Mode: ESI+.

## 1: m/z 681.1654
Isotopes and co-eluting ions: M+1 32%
S (>40%): 301.0505; 549.1024 [C28H21O12+]
W (<10%): 286.1171; 463.1645; 595.0589 [C24H19O18+ (C6H14 lost)]
Result: Likely formula C30H32O18 ([M+H]+, ion C30H33O18+). This scan alone may not settle the call. RT = 2939 s CE 35.

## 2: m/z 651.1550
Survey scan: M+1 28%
S (>40%): 271.0965 [C16H15O4+]; 519.0665
W (<10%): 433.1752; 565.0368
Result: Likely formula C29H30O17 ([M+H]+, ion C29H31O17+). This scan alone may not settle the call. RT = 2924 s CE 35.

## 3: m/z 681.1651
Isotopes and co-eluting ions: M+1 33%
S (>40%): 301.0908 [C13H17O8+]; 302.0863; 303.1273 [C10H23O10+]; 551.1141
M (10-40%): 286.1045 [C13H18O7+•]; 549.0514 [C23H17O16+]; 550.1469 [C29H26O11+•]; 597.1767
W (<10%): 287.1046; 288.1004; 465.1473; 507.1928
Result: Ion formula probably C30H33O18+. This scan alone may not settle the call. RT = 2942 s CE 35.

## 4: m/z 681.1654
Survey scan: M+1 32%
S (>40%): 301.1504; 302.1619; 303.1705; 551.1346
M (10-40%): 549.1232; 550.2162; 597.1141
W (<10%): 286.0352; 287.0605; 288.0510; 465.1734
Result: Ion formula C30H33O18+; adduct and structure open. This scan alone may not settle the call. RT = 2939 s CE 35.

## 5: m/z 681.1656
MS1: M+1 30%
S (>40%): 301.1232 [C21H17O2+]; 549.0275
W (<10%): 286.1578; 463.1230 [C22H23O11+]; 595.0529
Result: Likely formula C30H32O18 ([M+H]+, ion C30H33O18+). This scan alone may not settle the call. RT = 2935 s CE 35.

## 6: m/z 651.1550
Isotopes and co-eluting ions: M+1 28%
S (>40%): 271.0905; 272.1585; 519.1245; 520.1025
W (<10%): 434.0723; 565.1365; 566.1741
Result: Ion formula C29H31O17+; adduct and structure open. This scan alone may not settle the call. RT = 2925 s CE 35.

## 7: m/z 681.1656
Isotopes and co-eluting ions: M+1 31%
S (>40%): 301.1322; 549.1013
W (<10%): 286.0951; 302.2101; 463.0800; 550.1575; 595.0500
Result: Ion formula C30H33O18+; adduct and structure open. This scan alone may not settle the call. Much of the strong signal is not assigned to this ion. RT = 2938 s CE 35.

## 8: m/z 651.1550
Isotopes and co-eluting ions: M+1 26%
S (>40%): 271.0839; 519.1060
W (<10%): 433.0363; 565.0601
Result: Ion formula C29H31O17+; adduct and structure open. This scan alone may not settle the call. RT = 2926 s CE 35.

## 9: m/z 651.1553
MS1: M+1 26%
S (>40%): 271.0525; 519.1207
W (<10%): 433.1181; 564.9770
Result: Ion formula C29H31O17+; adduct and structure open. This scan alone may not settle the call. RT = 2922 s CE 35.

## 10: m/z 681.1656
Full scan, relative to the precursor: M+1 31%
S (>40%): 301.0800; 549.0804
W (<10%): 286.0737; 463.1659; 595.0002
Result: Ion formula C30H33O18+; adduct and structure open. This scan alone may not settle the call. Much of the strong signal is not assigned to this ion. RT = 2937 s CE 35.

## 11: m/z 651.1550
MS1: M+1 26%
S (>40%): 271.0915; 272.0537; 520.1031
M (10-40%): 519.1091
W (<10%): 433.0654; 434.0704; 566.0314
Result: Ion formula C29H31O17+; adduct and structure open. This scan alone may not settle the call. RT = 2926 s CE 35.

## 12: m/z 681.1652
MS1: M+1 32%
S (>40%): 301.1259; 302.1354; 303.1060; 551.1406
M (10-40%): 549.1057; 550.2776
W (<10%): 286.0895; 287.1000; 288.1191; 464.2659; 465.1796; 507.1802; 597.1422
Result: Ion formula C30H33O18+; adduct and structure open. This scan alone may not settle the call. RT = 2941 s CE 35.

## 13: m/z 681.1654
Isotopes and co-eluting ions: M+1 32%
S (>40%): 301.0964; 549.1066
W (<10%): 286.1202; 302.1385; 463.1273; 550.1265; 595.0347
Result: Ion formula C30H33O18+; adduct and structure open. This scan alone may not settle the call. Much of the strong signal is not assigned to this ion. RT = 2939 s CE 35.

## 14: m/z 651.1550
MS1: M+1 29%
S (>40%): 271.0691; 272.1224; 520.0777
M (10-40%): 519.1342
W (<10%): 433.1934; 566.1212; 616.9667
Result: Ion formula C29H31O17+; adduct and structure open. This scan alone may not settle the call. Much of the strong signal is not assigned to this ion. RT = 2928 s CE 35.

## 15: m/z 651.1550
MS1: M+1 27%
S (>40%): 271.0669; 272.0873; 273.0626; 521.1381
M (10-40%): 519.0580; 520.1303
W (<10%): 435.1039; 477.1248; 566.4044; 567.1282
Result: Ion formula C29H31O17+; adduct and structure open. This scan alone may not settle the call. RT = 2920 s CE 35.

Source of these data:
Listed for the study as a whole: Petroselinum crispum, blank sample
Mass spectrometer: LTQ-FT (Thermo Fisher Scientific)
This injection: treatment: greenhouse grown, 34S labeled; cultivar: Paramount; organism: Petroselinum crispum; tissue: shoot
Dataset: LC-MS analysis of parsley
